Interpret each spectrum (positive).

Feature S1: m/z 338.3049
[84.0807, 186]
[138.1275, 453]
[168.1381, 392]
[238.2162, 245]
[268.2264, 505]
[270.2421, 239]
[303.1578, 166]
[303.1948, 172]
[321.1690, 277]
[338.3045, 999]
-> Small ions: 168.1381 C10H18NO+, 138.1275 C9H16N+, 84.0807 C5H10N+. Retention 8.2 min.

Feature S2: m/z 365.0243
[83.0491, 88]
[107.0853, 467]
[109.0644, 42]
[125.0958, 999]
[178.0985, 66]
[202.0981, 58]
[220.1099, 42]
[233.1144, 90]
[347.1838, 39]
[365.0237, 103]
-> Small ions: 125.0958 C8H13O+, 107.0853 C8H11+, 83.0491 C5H7O+. Retention 8.3 min.

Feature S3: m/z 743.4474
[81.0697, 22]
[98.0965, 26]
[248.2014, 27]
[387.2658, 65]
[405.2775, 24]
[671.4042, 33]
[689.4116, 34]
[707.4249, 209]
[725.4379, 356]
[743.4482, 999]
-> Small ions: 98.0965 C6H12N+, 81.0697 C6H9+. Retention 8.3 min.

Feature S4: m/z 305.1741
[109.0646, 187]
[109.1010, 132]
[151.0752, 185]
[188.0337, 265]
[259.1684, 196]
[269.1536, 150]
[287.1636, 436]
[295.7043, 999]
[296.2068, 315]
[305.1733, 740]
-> Small ions: 109.1010 C8H13+, 109.0646 C7H9O+. Retention 8.4 min.

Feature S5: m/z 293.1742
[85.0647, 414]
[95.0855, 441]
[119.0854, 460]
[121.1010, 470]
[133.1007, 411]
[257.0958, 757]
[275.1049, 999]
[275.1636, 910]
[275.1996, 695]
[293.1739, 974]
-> Small ions: 121.1010 C9H13+, 119.0854 C9H11+, 95.0855 C7H11+, 85.0647 C5H9O+. Retention 8.5 min.

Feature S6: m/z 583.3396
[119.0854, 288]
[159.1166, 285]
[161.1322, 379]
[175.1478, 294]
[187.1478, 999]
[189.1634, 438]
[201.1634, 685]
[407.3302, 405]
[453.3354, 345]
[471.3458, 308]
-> Small ions: 161.1322 C12H17+, 159.1166 C12H15+, 119.0854 C9H11+. Retention 8.6 min.

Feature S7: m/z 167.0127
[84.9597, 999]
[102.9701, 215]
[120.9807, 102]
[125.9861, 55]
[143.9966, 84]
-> Reads as inorganic or metal-containing ion. (p = 0.80). Retention 8.6 min.

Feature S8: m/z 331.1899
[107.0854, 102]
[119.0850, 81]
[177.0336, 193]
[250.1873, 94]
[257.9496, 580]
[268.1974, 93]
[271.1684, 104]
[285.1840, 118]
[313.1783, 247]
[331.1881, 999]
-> Small ions: 119.0850 C9H11+, 107.0854 C8H11+. Retention 8.7 min.

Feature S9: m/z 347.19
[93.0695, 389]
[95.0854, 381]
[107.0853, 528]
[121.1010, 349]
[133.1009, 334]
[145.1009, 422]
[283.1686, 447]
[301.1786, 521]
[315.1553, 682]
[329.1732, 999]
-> Reads as calcium adduct ion (CaC16H34NO2Cl+). (p = 0.64). Retention 8.7 min.

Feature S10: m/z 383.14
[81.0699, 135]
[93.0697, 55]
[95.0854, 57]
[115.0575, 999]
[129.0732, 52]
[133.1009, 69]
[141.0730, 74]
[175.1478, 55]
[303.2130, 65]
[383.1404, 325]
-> Small ions: 95.0854 C7H11+, 93.0697 C7H9+, 81.0699 C6H9+. Retention 8.7 min.

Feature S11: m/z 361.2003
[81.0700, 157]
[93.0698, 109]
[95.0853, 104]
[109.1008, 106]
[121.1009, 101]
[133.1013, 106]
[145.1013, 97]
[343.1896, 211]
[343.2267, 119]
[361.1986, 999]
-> Small ions: 121.1009 C9H13+, 109.1008 C8H13+, 95.0853 C7H11+, 93.0698 C7H9+, 81.0700 C6H9+. Retention 8.7 min.

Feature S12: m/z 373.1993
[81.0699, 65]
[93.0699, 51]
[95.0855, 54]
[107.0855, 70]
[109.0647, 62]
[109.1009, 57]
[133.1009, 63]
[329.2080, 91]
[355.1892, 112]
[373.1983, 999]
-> Small ions: 109.1009 C8H13+, 109.0647 C7H9O+, 107.0855 C8H11+, 95.0855 C7H11+, 93.0699 C7H9+, 81.0699 C6H9+. Retention 8.8 min.

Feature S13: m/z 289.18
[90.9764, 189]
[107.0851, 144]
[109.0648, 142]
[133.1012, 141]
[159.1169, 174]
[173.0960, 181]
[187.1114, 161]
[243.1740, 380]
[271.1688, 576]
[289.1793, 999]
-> Small ions: 159.1169 C12H15+, 109.0648 C7H9O+, 107.0851 C8H11+. Retention 8.8 min.

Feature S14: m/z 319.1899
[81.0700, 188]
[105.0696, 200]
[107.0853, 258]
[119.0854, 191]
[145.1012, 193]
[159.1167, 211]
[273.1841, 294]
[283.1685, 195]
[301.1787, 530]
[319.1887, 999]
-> Small ions: 159.1167 C12H15+, 119.0854 C9H11+, 107.0853 C8H11+, 105.0696 C8H9+, 81.0700 C6H9+. Retention 8.9 min.

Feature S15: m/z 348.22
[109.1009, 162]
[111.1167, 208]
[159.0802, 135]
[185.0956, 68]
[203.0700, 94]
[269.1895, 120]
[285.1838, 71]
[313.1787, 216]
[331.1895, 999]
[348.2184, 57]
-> Small ions: 111.1167 C8H15+, 109.1009 C8H13+. Retention 8.9 min.

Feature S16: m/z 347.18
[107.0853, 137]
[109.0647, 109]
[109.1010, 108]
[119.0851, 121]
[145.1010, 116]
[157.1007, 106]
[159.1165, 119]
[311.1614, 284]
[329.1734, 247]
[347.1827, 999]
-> Small ions: 159.1165 C12H15+, 157.1007 C12H13+, 119.0851 C9H11+, 109.1010 C8H13+, 109.0647 C7H9O+, 107.0853 C8H11+. Retention 8.9 min.

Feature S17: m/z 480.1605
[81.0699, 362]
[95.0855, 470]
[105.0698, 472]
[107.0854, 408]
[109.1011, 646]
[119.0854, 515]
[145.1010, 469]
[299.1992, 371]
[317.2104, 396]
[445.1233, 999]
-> Small ions: 119.0854 C9H11+, 109.1011 C8H13+, 107.0854 C8H11+, 105.0698 C8H9+, 95.0855 C7H11+, 81.0699 C6H9+. Retention 9.3 min.

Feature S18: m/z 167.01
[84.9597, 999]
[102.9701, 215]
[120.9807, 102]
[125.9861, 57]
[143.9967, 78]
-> Reads as calcium adduct ion (CaC3H8N2O2Na+). (p = 0.86). Retention 9.3 min.

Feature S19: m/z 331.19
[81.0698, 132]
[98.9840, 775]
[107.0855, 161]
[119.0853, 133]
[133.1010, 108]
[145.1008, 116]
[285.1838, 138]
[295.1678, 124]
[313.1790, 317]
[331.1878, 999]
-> Small ions: 119.0853 C9H11+, 107.0855 C8H11+, 81.0698 C6H9+. Retention 9.3 min.

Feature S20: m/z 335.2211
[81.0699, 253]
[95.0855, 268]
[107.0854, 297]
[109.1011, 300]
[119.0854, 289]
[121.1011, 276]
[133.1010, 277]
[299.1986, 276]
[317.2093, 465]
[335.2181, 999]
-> Small ions: 121.1011 C9H13+, 119.0854 C9H11+, 109.1011 C8H13+, 107.0854 C8H11+, 95.0855 C7H11+, 81.0699 C6H9+. Retention 9.5 min.

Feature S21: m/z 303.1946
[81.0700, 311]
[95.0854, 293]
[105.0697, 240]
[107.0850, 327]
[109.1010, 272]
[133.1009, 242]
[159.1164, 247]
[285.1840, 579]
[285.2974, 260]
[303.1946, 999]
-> Small ions: 159.1164 C12H15+, 109.1010 C8H13+, 107.0850 C8H11+, 105.0697 C8H9+, 95.0854 C7H11+, 81.0700 C6H9+. Retention 9.7 min.

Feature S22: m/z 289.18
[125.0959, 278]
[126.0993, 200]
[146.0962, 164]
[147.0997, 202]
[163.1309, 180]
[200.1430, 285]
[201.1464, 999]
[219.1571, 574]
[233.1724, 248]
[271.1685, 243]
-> Small ions: 125.0959 C8H13O+. Retention 9.7 min.

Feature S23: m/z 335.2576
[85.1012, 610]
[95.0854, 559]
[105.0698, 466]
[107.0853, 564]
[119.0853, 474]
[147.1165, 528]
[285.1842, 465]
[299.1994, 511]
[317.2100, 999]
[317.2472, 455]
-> Small ions: 147.1165 C11H15+, 119.0853 C9H11+, 107.0853 C8H11+, 105.0698 C8H9+, 95.0854 C7H11+, 85.1012 C6H13+. Retention 9.8 min.

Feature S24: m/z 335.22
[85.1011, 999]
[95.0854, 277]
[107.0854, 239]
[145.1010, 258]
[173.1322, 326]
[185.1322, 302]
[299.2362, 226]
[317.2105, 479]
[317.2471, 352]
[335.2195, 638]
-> Small ions: 173.1322 C13H17+, 107.0854 C8H11+, 95.0854 C7H11+, 85.1011 C6H13+. Retention 9.8 min.

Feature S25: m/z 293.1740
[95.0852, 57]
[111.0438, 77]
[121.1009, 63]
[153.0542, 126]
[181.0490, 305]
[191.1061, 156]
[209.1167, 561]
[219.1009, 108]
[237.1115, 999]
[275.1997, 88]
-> Small ions: 153.0542 C8H9O3+, 121.1009 C9H13+, 111.0438 C6H7O2+, 95.0852 C7H11+. Retention 10.1 min.

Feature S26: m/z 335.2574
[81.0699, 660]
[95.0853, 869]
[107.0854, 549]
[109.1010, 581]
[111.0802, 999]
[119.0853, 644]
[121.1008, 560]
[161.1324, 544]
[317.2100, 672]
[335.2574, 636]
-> Small ions: 161.1324 C12H17+, 121.1008 C9H13+, 119.0853 C9H11+, 111.0802 C7H11O+, 109.1010 C8H13+, 107.0854 C8H11+, 95.0853 C7H11+, 81.0699 C6H9+. Retention 10.1 min.

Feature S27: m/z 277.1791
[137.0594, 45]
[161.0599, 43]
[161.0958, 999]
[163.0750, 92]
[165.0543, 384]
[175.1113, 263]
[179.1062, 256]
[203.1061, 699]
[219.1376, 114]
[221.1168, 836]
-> Not annotated. Retention 10.3 min.

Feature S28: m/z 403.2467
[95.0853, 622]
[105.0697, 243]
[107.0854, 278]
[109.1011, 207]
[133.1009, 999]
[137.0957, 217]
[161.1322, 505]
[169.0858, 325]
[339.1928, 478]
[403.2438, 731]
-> Small ions: 161.1322 C12H17+, 137.0957 C9H13O+, 109.1011 C8H13+, 107.0854 C8H11+, 105.0697 C8H9+, 95.0853 C7H11+. Retention 10.5 min.

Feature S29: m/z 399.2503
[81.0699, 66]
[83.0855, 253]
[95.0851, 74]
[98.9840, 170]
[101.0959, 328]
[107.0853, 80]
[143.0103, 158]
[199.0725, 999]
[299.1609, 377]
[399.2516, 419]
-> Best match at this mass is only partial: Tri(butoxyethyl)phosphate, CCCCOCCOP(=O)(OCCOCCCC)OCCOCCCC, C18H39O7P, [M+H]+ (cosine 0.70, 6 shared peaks). Small ions: 107.0853 C8H11+, 101.0959 C6H13O+, 95.0851 C7H11+, 83.0855 C6H11+, 81.0699 C6H9+. Retention 10.5 min.

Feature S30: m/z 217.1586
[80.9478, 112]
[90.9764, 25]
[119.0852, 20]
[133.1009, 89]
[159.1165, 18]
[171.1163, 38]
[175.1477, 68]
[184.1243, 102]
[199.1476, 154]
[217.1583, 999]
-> Small ions: 171.1163 C13H15+, 159.1165 C12H15+, 119.0852 C9H11+. Retention 10.5 min.
